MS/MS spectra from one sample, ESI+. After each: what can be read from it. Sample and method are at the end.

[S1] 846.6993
60.0451	12	C2H6NO+
60.0814	6	C3H10N+
67.0548	4	C5H7+
69.0705	4	C5H9+
71.0735	5
81.0703	5	C6H9+
86.0968	38	C5H12N+
95.0859	4	C7H11+
98.9845	4
124.9999	21	C2H6O4P+
146.9818	6
184.0732	100	C5H15NO4P+
185.0769	7
264.2680	4
282.2786	7	C18H36NO+
666.6381	10	C42H84NO4+
667.6412	4
684.6487	4
ID: Likely formula C48H96NO8P ([M+H]+, ion C48H97NO8P+). A better scan would help confirm this. Retention time: 272 s.

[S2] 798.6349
57.0706	4	C4H9+
60.0815	6	C3H10N+
71.0735	4
71.0861	2
86.0969	35	C5H12N+
98.9846	3
104.1074	3
124.9999	21	C2H6O4P+
146.9817	3
184.0733	100	C5H15NO4P+
185.0769	5
ID: Likely the lipid PC O-38:3 (C46H88NO7P, [M+H]+). A better scan would help confirm this. Retention time: 227 s.

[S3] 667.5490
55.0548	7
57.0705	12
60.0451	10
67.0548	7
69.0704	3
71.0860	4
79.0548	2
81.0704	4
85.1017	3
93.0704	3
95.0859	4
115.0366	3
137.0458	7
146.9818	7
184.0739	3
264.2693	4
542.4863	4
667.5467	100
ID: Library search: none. No formula scored well. By mass alone: 95.0859 C7H11+, 93.0704 C7H9+, 85.1017 C6H13+, 81.0704 C6H9+, 79.0548 C6H7+, 71.0860 C5H11+, 69.0704 C5H9+, 67.0548 C5H7+, 60.0451 C2H6NO+, 57.0705 C4H9+, 55.0548 C4H7+. Retention time: 257 s.

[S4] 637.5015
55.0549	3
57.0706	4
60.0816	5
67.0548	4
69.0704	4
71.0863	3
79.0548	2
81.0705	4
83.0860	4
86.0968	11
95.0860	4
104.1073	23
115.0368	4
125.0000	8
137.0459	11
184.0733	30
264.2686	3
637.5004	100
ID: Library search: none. No formula scored well. By mass alone: 104.1073 C5H14NO+, 95.0860 C7H11+, 86.0968 C5H12N+, 83.0860 C6H11+, 81.0705 C6H9+, 79.0548 C6H7+, 71.0863 C5H11+, 69.0704 C5H9+, 67.0548 C5H7+, 60.0816 C3H10N+, 57.0706 C4H9+, 55.0549 C4H7+. Commonly read as 104.1073 (choline), though other structures fit. Retention time: 232 s.

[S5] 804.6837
57.0706	7	C4H9+
60.0815	5	C3H10N+
67.0548	7	C5H7+
71.0735	5
71.0861	5	C5H11+
79.0548	5	C6H7+
81.0704	5	C6H9+
86.0969	40	C5H12N+
91.0547	5	C7H7+
93.0704	4
95.0859	4
120.9663	5
124.9999	21	C2H6O4P+
146.9818	10
164.0082	5
184.0733	100	C5H15NO4P+
185.0770	6
621.4849	3
ID: Likely formula C46H94NO7P ([M+H]+, ion C46H95NO7P+). Retention time: 286 s.

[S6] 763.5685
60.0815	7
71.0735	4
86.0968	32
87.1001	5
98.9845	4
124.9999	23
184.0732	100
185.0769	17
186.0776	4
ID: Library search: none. No formula scored well. By mass alone: 86.0968 C5H12N+, 60.0815 C3H10N+. Retention time: 264 s.

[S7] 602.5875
55.0549	6	C4H7+
56.0502	6	C3H6N+
57.0706	4
67.0548	10	C5H7+
69.0704	5	C5H9+
79.0547	7	C6H7+
81.0704	10	C6H9+
82.0656	24	C5H8N+
93.0703	6	C7H9+
95.0859	9	C7H11+
96.0811	6	C6H10N+
109.1012	4
250.2525	7	C17H32N+
262.2524	100	C18H32N+
263.2560	18
264.2679	16	C18H34N+
280.2628	9	C18H34NO+
602.5931	7	C40H76NO2+ (precursor)
ID: A weak lead: Cer 40:2;O2, C40H77NO3, [M+H-H2O]+. Retention time: 294 s.

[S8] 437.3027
55.0549	7	C4H7+
57.0342	8	C3H5O+
57.0705	10	C4H9+
67.0549	2
69.0705	7	C5H9+
71.0861	6	C5H11+
81.0702	3
83.0859	7	C6H11+
85.1018	3
95.0858	5	C7H11+
97.1013	6	C7H13+
111.1173	2
112.9999	100	CH6O4P+
169.0258	67	C4H10O5P+
266.2838	8
ID: Likely formula C22H45O6P ([M+H]+, ion C22H46O6P+). Retention time: 274 s.
Possible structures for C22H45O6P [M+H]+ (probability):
0.18 CCCCCCCCC=CCCCCCCCCOCC(O)COP(=O)(O)OC (in silico)
0.82 none of these

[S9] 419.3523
57.0706	3
71.0861	3
98.9845	11
99.0446	3
111.0443	2
125.0598	9	C7H9O2+
137.0597	3
141.0546	5	C7H9O3+
153.0545	100	C8H9O3+
154.0578	8
155.0102	12
183.0418	12
184.0731	4
419.3514	35	C27H47O3+ (precursor)
ID: Ion formula probably C27H47O3+. Retention time: 228 s.

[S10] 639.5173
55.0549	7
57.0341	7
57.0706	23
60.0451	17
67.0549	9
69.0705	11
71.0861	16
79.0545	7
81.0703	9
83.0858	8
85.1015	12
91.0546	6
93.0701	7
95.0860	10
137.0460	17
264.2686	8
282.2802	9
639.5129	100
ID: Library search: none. No formula scored well. By mass alone: 95.0860 C7H11+, 93.0701 C7H9+, 91.0546 C7H7+, 85.1015 C6H13+, 83.0858 C6H11+, 81.0703 C6H9+, 79.0545 C6H7+, 71.0861 C5H11+, 69.0705 C5H9+, 67.0549 C5H7+, 60.0451 C2H6NO+, 57.0706 C4H9+, 57.0341 C3H5O+, 55.0549 C4H7+. Commonly read as 91.0546 (benzyl or tropylium), though other structures fit. Retention time: 247 s.

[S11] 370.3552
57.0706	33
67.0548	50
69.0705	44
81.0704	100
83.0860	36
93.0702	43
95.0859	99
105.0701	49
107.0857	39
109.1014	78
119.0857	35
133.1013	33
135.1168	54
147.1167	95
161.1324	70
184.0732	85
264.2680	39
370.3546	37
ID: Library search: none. No formula scored well. By mass alone: 161.1324 C12H17+, 147.1167 C11H15+, 135.1168 C10H15+, 133.1013 C10H13+, 119.0857 C9H11+, 109.1014 C8H13+, 107.0857 C8H11+, 105.0701 C8H9+, 95.0859 C7H11+, 93.0702 C7H9+, 83.0860 C6H11+, 81.0704 C6H9+, 69.0705 C5H9+, 67.0548 C5H7+, 57.0706 C4H9+. Retention time: 294 s.

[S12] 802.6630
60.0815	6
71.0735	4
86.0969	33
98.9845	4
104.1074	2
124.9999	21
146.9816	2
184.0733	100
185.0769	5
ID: A weak lead: PC O-38:2, C46H90NO7P, [M+H]+. What was isolated is the M+2 isotope of that ion. Retention time: 221 s.

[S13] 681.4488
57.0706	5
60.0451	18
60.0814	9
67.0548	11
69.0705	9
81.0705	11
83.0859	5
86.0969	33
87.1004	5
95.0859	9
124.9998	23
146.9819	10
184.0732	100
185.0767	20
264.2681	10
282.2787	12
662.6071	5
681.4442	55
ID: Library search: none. No formula scored well. By mass alone: 95.0859 C7H11+, 86.0969 C5H12N+, 83.0859 C6H11+, 81.0705 C6H9+, 69.0705 C5H9+, 67.0548 C5H7+, 60.0814 C3H10N+, 60.0451 C2H6NO+, 57.0706 C4H9+. Retention time: 240 s.

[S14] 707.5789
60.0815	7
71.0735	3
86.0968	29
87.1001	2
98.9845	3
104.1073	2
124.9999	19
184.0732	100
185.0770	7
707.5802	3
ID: A weak lead: PC O-31:0, C39H80NO7P, [M+H]+. What was isolated is the M+1 isotope of that ion. Retention time: 268 s.

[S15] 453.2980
57.0342	12	C3H5O+
57.0706	36	C4H9+
62.9824	12
67.0548	9	C5H7+
69.0705	11	C5H9+
71.0861	23	C5H11+
81.0704	10	C6H9+
85.1016	14	C6H13+
95.0859	14	C7H11+
98.9847	21	H4O4P+
113.0000	76	CH6O4P+
124.9374	15
156.9639	12
169.0259	100	C4H10O5P+
244.2633	9
313.2732	29	C19H37O3+
341.3039	29
421.2100	9
ID: [M+H]+ of C22H45O7P; a weak lead is CCCCCCCCCCCCCCCCCC(=O)OCC(O)COP(=O)(O)OC or something close to it. Retention time: 228 s.
Possible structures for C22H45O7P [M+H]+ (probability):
0.62 CCCCCCCCCCCCCCCCCC(=O)OCC(O)COP(=O)(O)OC
0.03 CCCCCCCCCCCCCCCCCC(=O)OC(CO)COP(=O)(O)OC (in silico)
0.35 none of these

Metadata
Source: Mus musculus
MS platform: Q Exactive Plus
Time: 10 days of treatment
Intestine segment position: B
Health: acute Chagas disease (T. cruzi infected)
Treatment: benznidazole
Material: large intestine tissue
Title: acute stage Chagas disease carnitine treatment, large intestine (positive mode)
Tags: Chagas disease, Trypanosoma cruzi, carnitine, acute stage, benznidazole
